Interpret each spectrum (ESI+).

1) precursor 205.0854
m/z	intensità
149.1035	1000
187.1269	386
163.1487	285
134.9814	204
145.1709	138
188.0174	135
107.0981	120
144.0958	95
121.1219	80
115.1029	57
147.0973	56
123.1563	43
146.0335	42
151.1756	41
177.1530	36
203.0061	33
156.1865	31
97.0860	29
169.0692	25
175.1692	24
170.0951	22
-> The ion is C12H13O3+. This scan alone may not settle the call. Some main peaks are unassigned, so the spectrum may be mixed. Eluted at 67.6 min.

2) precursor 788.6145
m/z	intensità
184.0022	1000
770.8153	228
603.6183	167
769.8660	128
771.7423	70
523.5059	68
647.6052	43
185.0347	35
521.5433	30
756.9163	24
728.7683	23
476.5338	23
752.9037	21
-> Ion formula probably C44H87NO8P+. Eluted at 67.8 min.

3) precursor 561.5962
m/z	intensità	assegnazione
561.5953	1000	precursor
123.1165	412	C9H15+
109.1009	376	C8H13+
95.0854	228	C7H11+
137.1320	226	C10H17+
111.1165	214	C8H15+
97.1010	213	C7H13+
151.1475	203	C11H19+
165.1632	166	C12H21+
125.1321	121	C9H17+
141.1269	90	C9H17O+
348.3615	77
99.0802	77	C6H11O+
391.4038	58
179.1788	56	C13H23+
337.3456	55	C23H45O+
253.2514	55	C17H33O+
225.2202	53	C15H29O+
183.1736	53	C12H23O+
421.4390	52	C29H57O+ (loss of C10H20)
295.2988	52	C20H39O+
309.3138	51	C21H41O+
379.3920	51	C26H51O+ (loss of C13H26)
351.3607	50	C24H47O+
388.3928	50
169.1579	48	C11H21O+
393.4074	48	C27H53O+ (loss of C12H24)
267.2675	48	C18H35O+
-> Ion formula probably C39H77O+. (p = 0.57). Eluted at 67.7 min.
Possible structures for C39H76O [M+H]+ (probability): nonatriacont-30-en-2-one, CCCCCCCCC=CCCCCCCCCCCCCCCCCCCCCCCCCCCCC(C)=O 35%; not listed 65%

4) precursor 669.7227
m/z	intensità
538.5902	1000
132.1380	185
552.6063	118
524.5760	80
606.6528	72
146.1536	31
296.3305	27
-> Reads as inorganic or metal-containing ion. This scan alone may not settle the call. (p = 0.78). Eluted at 67.7 min.

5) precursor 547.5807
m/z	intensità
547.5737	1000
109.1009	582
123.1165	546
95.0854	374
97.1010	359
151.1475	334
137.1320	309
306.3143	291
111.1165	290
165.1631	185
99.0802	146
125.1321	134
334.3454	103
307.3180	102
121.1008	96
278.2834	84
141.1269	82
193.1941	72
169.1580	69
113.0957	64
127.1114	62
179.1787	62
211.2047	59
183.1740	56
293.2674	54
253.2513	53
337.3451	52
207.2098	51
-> Ranked ion formulas (unconfirmed): C38H75O+ (83% of fragment height). Low-mass fragments fit 137.1320 C10H17+, 125.1321 C9H17+, 123.1165 C9H15+, 121.1008 C9H13+, 111.1165 C8H15+, 109.1009 C8H13+, 97.1010 C7H13+, 95.0854 C7H11+. Eluted at 67.4 min.

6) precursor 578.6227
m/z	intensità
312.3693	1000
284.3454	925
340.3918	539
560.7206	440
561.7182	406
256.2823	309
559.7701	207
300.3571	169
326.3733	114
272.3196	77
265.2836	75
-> Ion formula probably C39H80NO+. This scan alone may not settle the call. Eluted at 67.6 min.

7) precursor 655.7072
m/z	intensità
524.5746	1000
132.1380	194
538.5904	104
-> Reads as inorganic or metal-containing ion. (p = 0.80). Eluted at 67.5 min.

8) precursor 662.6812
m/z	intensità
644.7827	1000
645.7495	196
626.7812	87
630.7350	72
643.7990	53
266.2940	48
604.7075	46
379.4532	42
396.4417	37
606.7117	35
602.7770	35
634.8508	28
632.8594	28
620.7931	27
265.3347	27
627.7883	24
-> The ion is C44H88NO2+. This scan alone may not settle the call. Eluted at 67.6 min.

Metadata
Organism: Homo sapiens
Instrument: LTQ Orbitrap Velos
Method: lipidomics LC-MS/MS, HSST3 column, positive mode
Treatment: icMERS-CoV infection
Time: 24 h
Material: primary lung fibroblasts
Study: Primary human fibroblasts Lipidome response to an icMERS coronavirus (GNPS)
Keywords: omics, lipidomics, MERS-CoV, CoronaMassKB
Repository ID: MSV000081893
